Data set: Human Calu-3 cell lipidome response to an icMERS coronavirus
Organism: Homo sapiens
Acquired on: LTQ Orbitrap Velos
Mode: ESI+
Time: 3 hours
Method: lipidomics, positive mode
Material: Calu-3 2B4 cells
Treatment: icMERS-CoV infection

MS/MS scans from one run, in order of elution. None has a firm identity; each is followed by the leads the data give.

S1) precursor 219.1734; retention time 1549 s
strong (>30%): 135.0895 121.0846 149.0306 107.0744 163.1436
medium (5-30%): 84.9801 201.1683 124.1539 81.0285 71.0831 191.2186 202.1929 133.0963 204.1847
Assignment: Ion formula probably C15H23O+. A better scan would help confirm this. Some main peaks are unassigned, so the spectrum may be mixed.

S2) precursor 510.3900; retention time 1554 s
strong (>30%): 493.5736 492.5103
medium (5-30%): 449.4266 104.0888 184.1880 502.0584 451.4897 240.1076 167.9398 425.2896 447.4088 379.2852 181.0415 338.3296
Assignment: The ion is C26H57NO6P+. A better scan would help confirm this. Some main peaks are unassigned, so the spectrum may be mixed.

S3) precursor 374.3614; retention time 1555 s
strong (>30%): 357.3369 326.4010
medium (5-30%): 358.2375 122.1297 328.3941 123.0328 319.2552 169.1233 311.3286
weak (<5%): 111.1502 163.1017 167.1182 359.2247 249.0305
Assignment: Ion formula probably C22H48NO3+.

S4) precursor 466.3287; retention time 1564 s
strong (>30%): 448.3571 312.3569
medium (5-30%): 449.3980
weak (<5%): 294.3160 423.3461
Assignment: The ion is C23H49NO6P+. A better scan would help confirm this. Some main peaks are unassigned, so the spectrum may be mixed.

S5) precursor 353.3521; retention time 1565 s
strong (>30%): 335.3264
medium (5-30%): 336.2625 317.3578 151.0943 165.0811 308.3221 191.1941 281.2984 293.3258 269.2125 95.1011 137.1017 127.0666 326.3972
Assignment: Ion formula probably C22H45N2O+. A better scan would help confirm this. Some main peaks are unassigned, so the spectrum may be mixed.

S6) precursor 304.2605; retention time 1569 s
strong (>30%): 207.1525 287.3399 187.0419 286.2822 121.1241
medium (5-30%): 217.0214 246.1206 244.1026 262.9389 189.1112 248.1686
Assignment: The ion is C18H35NNaO+. This ion alone may not settle the call.

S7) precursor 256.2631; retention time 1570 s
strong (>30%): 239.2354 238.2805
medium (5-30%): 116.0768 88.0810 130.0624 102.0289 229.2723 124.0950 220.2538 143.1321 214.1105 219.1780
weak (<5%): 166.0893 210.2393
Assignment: Ion formula probably C16H34NO+.

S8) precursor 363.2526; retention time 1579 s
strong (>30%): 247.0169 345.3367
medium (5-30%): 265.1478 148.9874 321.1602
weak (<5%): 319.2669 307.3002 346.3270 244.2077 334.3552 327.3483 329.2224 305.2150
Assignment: The ion is C22H35O4+. A better scan would help confirm this. Some main peaks are unassigned, so the spectrum may be mixed.
